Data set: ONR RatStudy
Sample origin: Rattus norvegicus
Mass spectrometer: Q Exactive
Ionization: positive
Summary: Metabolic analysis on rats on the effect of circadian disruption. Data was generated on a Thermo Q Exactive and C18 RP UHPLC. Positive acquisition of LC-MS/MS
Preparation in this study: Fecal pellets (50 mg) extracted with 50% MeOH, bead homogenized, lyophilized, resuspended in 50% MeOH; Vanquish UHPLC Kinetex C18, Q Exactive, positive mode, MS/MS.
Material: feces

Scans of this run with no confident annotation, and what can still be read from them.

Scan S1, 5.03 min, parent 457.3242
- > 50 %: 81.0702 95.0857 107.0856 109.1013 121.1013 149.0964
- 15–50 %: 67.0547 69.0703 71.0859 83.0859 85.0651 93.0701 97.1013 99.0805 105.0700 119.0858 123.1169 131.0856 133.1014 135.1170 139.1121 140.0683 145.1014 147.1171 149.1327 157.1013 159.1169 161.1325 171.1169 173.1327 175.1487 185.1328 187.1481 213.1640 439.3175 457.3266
Formula candidates: C31H41N2O+, score 0.13; C30H46ClO+, score 0.08. By mass alone: 173.1327 C13H17+, 171.1169 C13H15+, 161.1325 C12H17+, 159.1169 C12H15+, 157.1013 C12H13+, 149.1327 C11H17+, 149.0964 C10H13O+, 147.1171 C11H15+, 145.1014 C11H13+, 139.1121 C9H15O+, 135.1170 C10H15+, 133.1014 C10H13+, 131.0856 C10H11+, 123.1169 C9H15+, 121.1013 C9H13+, 119.0858 C9H11+, 109.1013 C8H13+, 107.0856 C8H11+, 105.0700 C8H9+, 97.1013 C7H13+, 95.0857 C7H11+, 93.0701 C7H9+, 85.0651 C5H9O+, 83.0859 C6H11+, 81.0702 C6H9+, 71.0859 C5H11+, 69.0703 C5H9+, 67.0547 C5H7+.

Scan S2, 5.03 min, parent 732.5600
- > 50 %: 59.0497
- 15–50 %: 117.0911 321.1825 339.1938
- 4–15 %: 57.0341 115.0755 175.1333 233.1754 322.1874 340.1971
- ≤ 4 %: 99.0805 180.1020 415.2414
By mass alone: 59.0497 C3H7O+, 57.0341 C3H5O+.

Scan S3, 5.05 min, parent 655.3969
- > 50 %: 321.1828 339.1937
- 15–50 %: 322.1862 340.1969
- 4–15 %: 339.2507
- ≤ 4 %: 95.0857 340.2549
Tentative composition C40H56NaO6+. Confidence 0.75.
Annotated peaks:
  321.1828: C20H26NaO2+
  339.1937: C20H28NaO3+
  339.2507: C18H36NaO4+

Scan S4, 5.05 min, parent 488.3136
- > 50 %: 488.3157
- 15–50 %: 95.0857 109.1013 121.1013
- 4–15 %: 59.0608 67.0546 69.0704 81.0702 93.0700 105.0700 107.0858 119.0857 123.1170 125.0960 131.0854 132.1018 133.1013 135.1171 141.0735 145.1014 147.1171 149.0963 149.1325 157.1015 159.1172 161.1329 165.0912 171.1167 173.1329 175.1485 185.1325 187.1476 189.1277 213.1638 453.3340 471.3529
Formula candidates: C25H47NO6P+, score 0.42. By mass alone: 173.1329 C13H17+, 171.1167 C13H15+, 161.1329 C12H17+, 159.1172 C12H15+, 157.1015 C12H13+, 149.1325 C11H17+, 147.1171 C11H15+, 145.1014 C11H13+, 135.1171 C10H15+, 133.1013 C10H13+, 131.0854 C10H11+, 123.1170 C9H15+, 121.1013 C9H13+, 119.0857 C9H11+, 109.1013 C8H13+, 107.0858 C8H11+, 105.0700 C8H9+, 95.0857 C7H11+, 93.0700 C7H9+, 81.0702 C6H9+, 69.0704 C5H9+, 67.0546 C5H7+, 59.0608 C2H7N2+.

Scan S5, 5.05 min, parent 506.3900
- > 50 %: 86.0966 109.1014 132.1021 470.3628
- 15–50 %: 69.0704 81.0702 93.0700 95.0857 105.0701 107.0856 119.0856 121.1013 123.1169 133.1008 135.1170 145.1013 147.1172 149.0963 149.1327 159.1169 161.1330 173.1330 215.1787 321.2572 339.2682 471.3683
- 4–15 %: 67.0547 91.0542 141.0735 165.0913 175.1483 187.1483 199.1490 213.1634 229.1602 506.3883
By mass alone: 173.1330 C13H17+, 161.1330 C12H17+, 159.1169 C12H15+, 149.1327 C11H17+, 147.1172 C11H15+, 145.1013 C11H13+, 135.1170 C10H15+, 133.1008 C10H13+, 123.1169 C9H15+, 121.1013 C9H13+, 119.0856 C9H11+, 109.1014 C8H13+, 107.0856 C8H11+, 105.0701 C8H9+, 95.0857 C7H11+, 93.0700 C7H9+, 91.0542 C7H7+, 86.0966 C5H12N+, 81.0702 C6H9+, 69.0704 C5H9+, 67.0547 C5H7+. Often a marker: 86.0966 (leucine or isoleucine immonium); isomers are possible.

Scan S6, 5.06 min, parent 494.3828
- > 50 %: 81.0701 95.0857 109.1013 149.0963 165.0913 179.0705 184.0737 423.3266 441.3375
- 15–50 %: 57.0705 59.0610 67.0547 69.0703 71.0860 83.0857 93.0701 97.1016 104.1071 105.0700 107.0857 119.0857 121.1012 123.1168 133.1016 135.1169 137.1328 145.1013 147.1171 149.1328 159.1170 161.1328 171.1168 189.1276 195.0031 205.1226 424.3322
By mass alone: 171.1168 C13H15+, 161.1328 C12H17+, 159.1170 C12H15+, 149.1328 C11H17+, 147.1171 C11H15+, 145.1013 C11H13+, 137.1328 C10H17+, 135.1169 C10H15+, 133.1016 C10H13+, 123.1168 C9H15+, 121.1012 C9H13+, 119.0857 C9H11+, 109.1013 C8H13+, 107.0857 C8H11+, 105.0700 C8H9+, 104.1071 C5H14NO+, 97.1016 C7H13+, 95.0857 C7H11+, 93.0701 C7H9+, 83.0857 C6H11+, 81.0701 C6H9+, 71.0860 C5H11+, 69.0703 C5H9+, 67.0547 C5H7+, 59.0610 C2H7N2+, 57.0705 C4H9+. Often a marker: 104.1071 (choline); isomers are possible.

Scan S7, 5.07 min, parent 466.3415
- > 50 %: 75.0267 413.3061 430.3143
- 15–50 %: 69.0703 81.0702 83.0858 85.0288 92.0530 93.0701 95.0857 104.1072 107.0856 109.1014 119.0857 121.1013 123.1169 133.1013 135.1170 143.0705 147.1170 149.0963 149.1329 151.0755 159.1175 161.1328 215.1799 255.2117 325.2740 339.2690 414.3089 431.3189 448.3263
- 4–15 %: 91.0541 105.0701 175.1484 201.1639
By mass alone: 161.1328 C12H17+, 159.1175 C12H15+, 149.1329 C11H17+, 147.1170 C11H15+, 143.0705 C7H11O3+, 135.1170 C10H15+, 133.1013 C10H13+, 123.1169 C9H15+, 121.1013 C9H13+, 119.0857 C9H11+, 109.1014 C8H13+, 107.0856 C8H11+, 105.0701 C8H9+, 104.1072 C5H14NO+, 95.0857 C7H11+, 93.0701 C7H9+, 91.0541 C7H7+, 85.0288 C4H5O2+, 83.0858 C6H11+, 81.0702 C6H9+, 69.0703 C5H9+. Often a marker: 104.1072 (choline); isomers are possible.

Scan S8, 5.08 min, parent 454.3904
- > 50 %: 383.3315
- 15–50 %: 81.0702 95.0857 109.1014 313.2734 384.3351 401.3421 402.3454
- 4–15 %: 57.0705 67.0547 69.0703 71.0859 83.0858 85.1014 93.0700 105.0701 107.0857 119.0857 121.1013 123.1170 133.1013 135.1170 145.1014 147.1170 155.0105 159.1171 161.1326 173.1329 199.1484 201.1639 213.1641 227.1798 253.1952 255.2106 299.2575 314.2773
[M+NH4]+ of C27H48O4; a weak lead is 5beta-cholestane-3alpha,7alpha,12alpha,26-tetrol, CC(CO)CCCC(C)C1CCC2C3C(O)CC4CC(O)CCC4(C)C3CC(O)C12C or something close to it. Class: Steroids and steroid derivatives. Confidence 0.59.
Annotated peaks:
  57.0705: C4H9+
  67.0547: C5H7+
  69.0703: C5H9+
  71.0859: C5H11+
  81.0702: C6H9+
  83.0858: C6H11+
  85.1014: C6H13+
  93.0700: C7H9+
  95.0857: C7H11+
  105.0701: C8H9+
  107.0857: C8H11+
  109.1014: C8H13+
  119.0857: C9H11+
  121.1013: C9H13+
  123.1170: C9H15+
  133.1013: C10H13+
  135.1170: C10H15+
  145.1014: C11H13+
  147.1170: C11H15+
  159.1171: C12H15+
  161.1326: C12H17+
  173.1329: C13H17+
  199.1484: C15H19+
  201.1639: C15H21+
  213.1641: C16H21+
  227.1798: C17H23+
  299.2575: C18H35O3+
  313.2734: C19H37O3+
  383.3315: C27H43O+
  401.3421: C27H45O2+
Possible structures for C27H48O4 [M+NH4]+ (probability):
  5beta-cholestane-3alpha,7alpha,12alpha,26-tetrol, CC(CO)CCCC(C)C1CCC2C3C(O)CC4CC(O)CCC4(C)C3CC(O)C12C: 0.11
  none of these: 0.89
